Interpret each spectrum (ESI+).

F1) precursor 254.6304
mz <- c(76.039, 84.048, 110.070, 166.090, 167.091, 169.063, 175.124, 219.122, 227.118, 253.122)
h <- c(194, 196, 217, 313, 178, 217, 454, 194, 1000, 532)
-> Unknown. Retention time: 1.0 min.

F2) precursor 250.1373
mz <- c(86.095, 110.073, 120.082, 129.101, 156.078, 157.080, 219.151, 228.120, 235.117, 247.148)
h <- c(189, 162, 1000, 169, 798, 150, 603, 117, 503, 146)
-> By mass alone: 86.095 C5H12N+. Retention time: 1.6 min.

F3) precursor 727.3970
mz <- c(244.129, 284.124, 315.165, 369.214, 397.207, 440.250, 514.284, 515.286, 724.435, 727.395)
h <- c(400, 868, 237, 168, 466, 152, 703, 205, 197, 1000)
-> Best ion formula, uncertain: C32H55N8O11+. This scan alone may not settle the call. Estimated probability 0.81. Retention time: 2.8 min.

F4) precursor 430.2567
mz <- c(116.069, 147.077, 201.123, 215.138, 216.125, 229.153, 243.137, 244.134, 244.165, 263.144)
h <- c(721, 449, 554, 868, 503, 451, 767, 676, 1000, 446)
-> By mass alone: 116.069 C5H10NO2+. Retention time: 2.9 min.

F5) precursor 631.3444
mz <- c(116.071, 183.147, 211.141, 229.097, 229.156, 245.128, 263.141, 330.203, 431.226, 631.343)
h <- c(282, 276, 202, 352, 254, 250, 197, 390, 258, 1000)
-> Ion C31H47N6O8+, likely [M+H]+ of C31H46N6O8; structure open. Likely class: Polypeptides. This scan alone may not settle the call. Estimated probability 0.85. Retention time: 3.0 min.
Annotated peaks: 631.343 C31H47N6O8+ (precursor) | 245.128 C14H17N2O2+ | 229.097 C13H13N2O2+ | 211.141 C6H19N4O4+ | 116.071 C5H10NO2+

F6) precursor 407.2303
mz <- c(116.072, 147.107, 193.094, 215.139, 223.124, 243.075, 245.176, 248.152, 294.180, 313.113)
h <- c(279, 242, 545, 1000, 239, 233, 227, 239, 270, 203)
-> Precursor loses C6H10O5 to 245.176. By mass alone: 116.072 C5H10NO2+. Retention time: 3.5 min.

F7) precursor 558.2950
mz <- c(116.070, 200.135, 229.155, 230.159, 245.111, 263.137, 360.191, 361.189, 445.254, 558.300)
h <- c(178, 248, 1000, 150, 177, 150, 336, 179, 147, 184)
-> Best ion formula, uncertain: C28H40N5O7+. This scan alone may not settle the call. Estimated probability 0.71. Retention time: 3.6 min.
Annotated peaks: 229.155 C11H21N2O3+ | 116.070 C5H10NO2+

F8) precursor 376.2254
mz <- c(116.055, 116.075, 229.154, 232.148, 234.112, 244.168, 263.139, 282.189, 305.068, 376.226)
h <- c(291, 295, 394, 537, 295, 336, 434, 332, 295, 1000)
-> Best ion formula, uncertain: C20H30N3O4+. This scan alone may not settle the call. Estimated probability 0.74. Retention time: 3.7 min.
Annotated peaks: 376.226 C20H30N3O4+ (precursor) | 263.139 C14H19N2O3+ (loss of C6H11NO) | 234.112 C13H16NO3+ (loss of C7H14N2O) | 229.154 C11H21N2O3+ (loss of C9H9NO)

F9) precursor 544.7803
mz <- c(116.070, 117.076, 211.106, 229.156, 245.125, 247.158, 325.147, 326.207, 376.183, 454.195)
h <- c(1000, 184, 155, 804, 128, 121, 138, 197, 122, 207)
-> By mass alone: 116.070 C5H10NO2+. Retention time: 3.7 min.

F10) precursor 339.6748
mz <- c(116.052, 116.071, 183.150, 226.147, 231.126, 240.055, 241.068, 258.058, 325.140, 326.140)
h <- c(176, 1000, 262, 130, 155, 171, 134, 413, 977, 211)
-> By mass alone: 116.071 C5H10NO2+. Retention time: 4.0 min.

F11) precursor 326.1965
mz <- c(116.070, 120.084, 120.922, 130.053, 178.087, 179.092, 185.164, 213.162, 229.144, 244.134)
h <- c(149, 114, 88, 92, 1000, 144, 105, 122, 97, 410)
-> By mass alone: 116.070 C5H10NO2+. Retention time: 4.0 min.

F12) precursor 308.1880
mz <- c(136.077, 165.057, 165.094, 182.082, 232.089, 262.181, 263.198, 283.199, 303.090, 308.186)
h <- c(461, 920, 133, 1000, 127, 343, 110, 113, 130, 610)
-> [M+H]+ of C17H25NO4; a weak lead is Tyr-C8:0, CCCCCCCC(=O)NC(Cc1ccc(O)cc1)C(=O)O or something close to it. This scan alone may not settle the call. Estimated probability 0.54. Retention time: 4.3 min.
Annotated peaks: 308.186 C17H26NO4+ (precursor) | 262.181 C16H24NO2+ (loss of CH2O2) | 182.082 C9H12NO3+ (loss of C8H14O) | 136.077 C8H10NO+ (loss of C9H16O3)
Ranked candidates for C17H25NO4 [M+H]+: Tyr-C8:0, CCCCCCCC(=O)NC(Cc1ccc(O)cc1)C(=O)O (0.15) | none of these (0.85)

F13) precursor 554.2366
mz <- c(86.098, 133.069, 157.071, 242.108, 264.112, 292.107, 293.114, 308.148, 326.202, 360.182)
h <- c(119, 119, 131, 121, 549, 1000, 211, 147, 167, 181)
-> Best ion formula, uncertain: C31H32N5O5+. Estimated probability 0.57. Retention time: 4.5 min.
Annotated peaks: 292.107 C17H14N3O2+ | 157.071 C5H9N4O2+

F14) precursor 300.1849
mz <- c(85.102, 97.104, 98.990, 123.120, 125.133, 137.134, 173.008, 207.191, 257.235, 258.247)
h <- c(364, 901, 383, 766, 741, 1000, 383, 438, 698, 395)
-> Precursor loses C8H13NO5 to 97.104. By mass alone: 137.134 C10H17+, 125.133 C9H17+, 85.102 C6H13+. Retention time: 5.0 min.

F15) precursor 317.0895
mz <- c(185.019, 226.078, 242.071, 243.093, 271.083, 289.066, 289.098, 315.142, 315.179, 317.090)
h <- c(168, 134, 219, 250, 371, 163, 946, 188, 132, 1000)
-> Ion C19H13N2O3+, likely [M+H]+ of C19H12N2O3; structure open. This scan alone may not settle the call. Estimated probability 0.90. Retention time: 5.0 min.
Annotated peaks: 317.090 C19H13N2O3+ (precursor) | 289.098 C18H13N2O2+ (loss of CO) | 271.083 C18H11N2O+ (loss of CH2O2) | 243.093 C17H11N2+ (loss of C2H2O3)
Ranked candidates for C19H12N2O3 [M+H]+: 1-benzoyl-9H-pyrido[3,4-b]indole-3-carboxylic acid, O=C(O)c1cc2c([nH]c3ccccc32)c(C(=O)c2ccccc2)n1 (0.15) | none of these (0.85)

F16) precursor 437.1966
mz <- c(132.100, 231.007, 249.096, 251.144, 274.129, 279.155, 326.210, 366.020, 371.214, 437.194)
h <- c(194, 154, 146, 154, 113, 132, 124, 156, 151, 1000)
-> Best ion formula, uncertain: C24H30NaO6+. This ion alone may not settle the call. Retention time: 5.2 min.

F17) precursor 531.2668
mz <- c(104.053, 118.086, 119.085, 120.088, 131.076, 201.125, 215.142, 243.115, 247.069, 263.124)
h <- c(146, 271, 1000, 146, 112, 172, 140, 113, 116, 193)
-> By mass alone: 118.086 C5H12NO2+. Retention time: 5.2 min.

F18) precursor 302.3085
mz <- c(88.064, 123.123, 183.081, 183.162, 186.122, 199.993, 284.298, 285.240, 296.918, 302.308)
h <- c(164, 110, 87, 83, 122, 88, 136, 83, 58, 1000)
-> Precursor loses H2O to 284.298. Retention time: 5.3 min.

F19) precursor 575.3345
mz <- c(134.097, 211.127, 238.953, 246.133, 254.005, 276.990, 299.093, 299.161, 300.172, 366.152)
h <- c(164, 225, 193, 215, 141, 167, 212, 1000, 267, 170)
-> Best ion formula, uncertain: C34H48NaO6+. This ion alone may not settle the call. Retention time: 5.8 min.

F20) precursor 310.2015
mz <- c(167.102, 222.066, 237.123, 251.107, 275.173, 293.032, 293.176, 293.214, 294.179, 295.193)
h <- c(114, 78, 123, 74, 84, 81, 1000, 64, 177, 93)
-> Best ion formula, uncertain: C17H28NO4+. This ion alone may not settle the call. Estimated probability 0.72. Retention time: 6.1 min.
Annotated peaks: 293.176 C17H25O4+ (loss of NH3)

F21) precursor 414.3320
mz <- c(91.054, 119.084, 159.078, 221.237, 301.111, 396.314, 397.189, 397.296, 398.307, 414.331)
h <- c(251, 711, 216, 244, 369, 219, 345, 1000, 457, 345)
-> Composition C22H44N3O4+; not identified further. This scan alone may not settle the call. Retention time: 6.2 min.

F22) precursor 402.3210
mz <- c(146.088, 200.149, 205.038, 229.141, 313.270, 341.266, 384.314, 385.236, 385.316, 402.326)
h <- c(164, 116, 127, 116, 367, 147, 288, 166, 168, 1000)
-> Ranked ion formulas (unconfirmed): C22H44NO5+, score 0.36. Retention time: 6.2 min.

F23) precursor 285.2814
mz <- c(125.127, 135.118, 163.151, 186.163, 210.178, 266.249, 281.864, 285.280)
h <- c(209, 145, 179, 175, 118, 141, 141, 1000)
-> Best ion formula, uncertain: C18H37O2+. This scan alone may not settle the call. Retention time: 6.4 min.

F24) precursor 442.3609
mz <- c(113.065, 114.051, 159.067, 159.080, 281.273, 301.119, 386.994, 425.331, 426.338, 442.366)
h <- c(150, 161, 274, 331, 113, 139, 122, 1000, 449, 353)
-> Composition C24H48N3O4+; not identified further. This scan alone may not settle the call. Retention time: 6.8 min.

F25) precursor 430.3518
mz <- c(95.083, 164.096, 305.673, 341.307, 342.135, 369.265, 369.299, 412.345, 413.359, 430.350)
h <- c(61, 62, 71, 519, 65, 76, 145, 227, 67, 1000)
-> Best ion formula, uncertain: C24H48NO5+. Estimated probability 0.54. Retention time: 6.8 min.
Annotated peaks: 430.350 C24H48NO5+ (precursor) | 412.345 C24H46NO4+ (loss of H2O) | 369.299 C22H41O4+ (loss of C2H7NO)

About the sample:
Organism or sample type: Staphylococcus epidermidis
MS platform: maXis
Extract: methanol
Medium: Tryptic Soy Broth
Setting: healthy human skin isolate
Material: bacterial culture supernatant extract
Title: Staphylococcus healthy skin isolates
